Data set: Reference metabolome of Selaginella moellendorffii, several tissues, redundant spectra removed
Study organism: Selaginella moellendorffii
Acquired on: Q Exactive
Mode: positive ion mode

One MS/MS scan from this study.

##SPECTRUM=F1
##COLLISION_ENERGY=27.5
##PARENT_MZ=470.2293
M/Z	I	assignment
56.0504	0.02	C3H6N+
58.0659	0.02	C3H8N+
70.0660	0.04	C4H8N+
71.0498	0.03	C4H7O+
72.0816	0.20	C4H10N+
84.0815	0.05	C5H10N+
85.0655	0.04	C5H9O+
86.0971	0.02	C5H12N+
98.0605	0.04	C5H8NO+
100.0761	0.07	C5H10NO+
112.1124	0.02	C7H14N+
129.1387	0.02	C7H17N2+
133.1014	0.03	C10H13+
145.0287	0.02	C9H5O2+
151.1118	0.02	C10H15O+
155.1182	0.04	C8H15N2O+
163.0390	0.37	C9H7O3+
169.1219	0.02	C10H17O2+
172.1441	0.01
190.0533	0.03
219.0887	0.02
220.0968	0.32	C12H14NO3+
234.1131	0.03	C13H16NO3+
282.0768	0.02	C16H12NO4+
283.0593	0.09	C14H9N3O4+•
291.1701	0.04	C16H23N2O3+
308.1978	0.05	C16H26N3O3+
354.1334	0.08	C20H20NO5+
371.1587	0.07
381.1447	0.03	C21H21N2O5+ (C4H11NO lost)
382.1271	0.05
396.1444	0.02	C22H22NO6+ (C3H10N2 lost)
434.1840	0.02
452.1912	0.03
453.2018	0.06	C25H29N2O6+ (NH3 lost)
470.2294	1.00	precursor
END
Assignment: Likely Di-caffeoyl-spermidine, O=C(C=Cc1ccc(O)c(O)c1)NCCCCNCCCNC(=O)C=Cc1ccc(O)c(O)c1 or a close isomer (C25H31N3O6, [M+H]+).
Ranked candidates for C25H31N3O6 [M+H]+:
Di-caffeoyl-spermidine, O=C(C=Cc1ccc(O)c(O)c1)NCCCCNCCCNC(=O)C=Cc1ccc(O)c(O)c1 (20%)
NCCCCNCCCN(C(=O)C=Cc1ccc(O)c(O)c1)C(=O)C=Cc1ccc(O)c(O)c1 (8%)
NCCCCN(CCCNC(=O)C=Cc1ccc(O)c(O)c1)C(=O)C=Cc1ccc(O)c(O)c1 (6%)
NCCCN(CCCCNC(=O)C=Cc1ccc(O)c(O)c1)C(=O)C=Cc1ccc(O)c(O)c1 (5%)
NCCCNCCCCN(C(=O)C=Cc1ccc(O)c(O)c1)C(=O)C=Cc1ccc(O)c(O)c1 (in silico) (5%)
other (56%)
